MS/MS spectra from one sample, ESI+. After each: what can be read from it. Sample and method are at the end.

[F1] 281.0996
TOP [>60%]: 136.0621 [C5H6N5+ (C5H7NO4 lost)]
HIGH [25-60%]: 162.0412 [C6H4N5O+ (C4H9NO3 lost)],119.0357 [C5H3N4+ (C5H10N2O4 lost)],150.0270,149.0237
MID [5-25%]: 137.0463 [C5H5N4O+ (C5H8N2O3 lost)],65.0394 [C5H5+],81.0701 [C6H9+],67.0546 [C5H7+],122.0321
ID: Ion formula probably C10H13N6O4+. Eluted at 5.3 min.

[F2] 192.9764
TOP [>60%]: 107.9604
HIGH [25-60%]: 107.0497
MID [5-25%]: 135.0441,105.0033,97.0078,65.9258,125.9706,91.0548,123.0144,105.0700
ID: Unassigned. Eluted at 5.3 min.

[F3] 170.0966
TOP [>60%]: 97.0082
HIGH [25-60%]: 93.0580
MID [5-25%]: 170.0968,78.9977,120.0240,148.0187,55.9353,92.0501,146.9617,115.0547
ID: Ion formula C12H12N+; adduct and structure open. Eluted at 5.3 min.

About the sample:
Acquired on: Thermo-Fisher Q-Orbitrap MS/MS
Study design: Non-targeted UHPLC-Q-Exactive screening of pyrrolizidine alkaloids in Chinese medicinal plants. Runs are plant extracts.
Preparation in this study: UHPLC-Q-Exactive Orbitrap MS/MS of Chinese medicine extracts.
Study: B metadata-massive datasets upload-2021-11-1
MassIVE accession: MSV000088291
